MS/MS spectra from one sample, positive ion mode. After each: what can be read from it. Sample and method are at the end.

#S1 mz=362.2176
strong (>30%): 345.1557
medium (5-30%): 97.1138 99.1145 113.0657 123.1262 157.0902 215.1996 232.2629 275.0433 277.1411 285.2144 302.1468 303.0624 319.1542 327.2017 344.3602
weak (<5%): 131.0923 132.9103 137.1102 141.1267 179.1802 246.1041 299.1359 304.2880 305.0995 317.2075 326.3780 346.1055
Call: Ion formula C17H32NO7+; adduct and structure open. A better scan would help confirm this. Much of the strong signal is not assigned to this ion. RT = 75 s

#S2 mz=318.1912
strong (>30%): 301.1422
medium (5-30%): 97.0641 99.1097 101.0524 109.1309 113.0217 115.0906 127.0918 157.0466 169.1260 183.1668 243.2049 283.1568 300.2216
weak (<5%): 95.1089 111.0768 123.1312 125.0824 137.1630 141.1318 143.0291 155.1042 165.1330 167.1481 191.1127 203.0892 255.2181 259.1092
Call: Ion formula C15H28NO6+; adduct and structure open. A better scan would help confirm this. Much of the strong signal is not assigned to this ion. RT = 85 s

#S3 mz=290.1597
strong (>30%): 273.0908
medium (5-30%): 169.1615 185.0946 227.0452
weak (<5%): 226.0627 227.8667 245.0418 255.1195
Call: Ion formula C13H24NO6+; adduct and structure open. A better scan would help confirm this. Much of the strong signal is not assigned to this ion. RT = 69 s

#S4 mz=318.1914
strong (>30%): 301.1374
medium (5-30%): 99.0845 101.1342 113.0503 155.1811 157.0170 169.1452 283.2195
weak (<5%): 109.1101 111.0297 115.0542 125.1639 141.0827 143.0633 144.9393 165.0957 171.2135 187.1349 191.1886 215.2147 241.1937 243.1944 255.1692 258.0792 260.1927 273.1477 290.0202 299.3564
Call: Ion formula C15H28NO6+; adduct and structure open. A better scan would help confirm this. Much of the strong signal is not assigned to this ion. RT = 60 s

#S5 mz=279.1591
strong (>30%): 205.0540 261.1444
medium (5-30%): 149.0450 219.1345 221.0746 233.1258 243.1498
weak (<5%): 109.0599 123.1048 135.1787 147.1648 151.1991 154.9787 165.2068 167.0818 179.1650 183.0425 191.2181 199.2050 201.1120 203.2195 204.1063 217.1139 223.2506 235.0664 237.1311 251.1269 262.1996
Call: Ion formula C16H23O4+; adduct and structure open. A better scan would help confirm this. Much of the strong signal is not assigned to this ion. RT = 42 s

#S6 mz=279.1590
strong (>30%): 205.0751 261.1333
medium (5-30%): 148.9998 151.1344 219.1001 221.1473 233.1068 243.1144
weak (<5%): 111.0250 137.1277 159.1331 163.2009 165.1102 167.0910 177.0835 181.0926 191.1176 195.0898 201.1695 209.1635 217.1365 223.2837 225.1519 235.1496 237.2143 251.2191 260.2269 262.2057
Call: Ion formula C16H23O4+; adduct and structure open. A better scan would help confirm this. Much of the strong signal is not assigned to this ion. RT = 90 s

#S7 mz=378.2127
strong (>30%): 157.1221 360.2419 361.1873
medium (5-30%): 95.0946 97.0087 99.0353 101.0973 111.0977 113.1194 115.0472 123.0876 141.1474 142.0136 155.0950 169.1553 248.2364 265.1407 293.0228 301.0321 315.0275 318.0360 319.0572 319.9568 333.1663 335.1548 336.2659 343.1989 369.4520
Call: Tentative composition C17H32NO8+. A better scan would help confirm this. RT = 46 s

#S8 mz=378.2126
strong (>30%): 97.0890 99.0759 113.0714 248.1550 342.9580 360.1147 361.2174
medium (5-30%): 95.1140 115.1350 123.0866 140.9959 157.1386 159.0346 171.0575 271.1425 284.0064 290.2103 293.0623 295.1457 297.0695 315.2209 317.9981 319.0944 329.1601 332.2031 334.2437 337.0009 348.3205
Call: Tentative composition C17H32NO8+. A better scan would help confirm this. Much of the strong signal is not assigned to this ion. RT = 84 s

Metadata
Instrument: LTQ Velos ETD
Run type: pooled QC
Method: lipidomics LC-MS/MS positive mode
Project: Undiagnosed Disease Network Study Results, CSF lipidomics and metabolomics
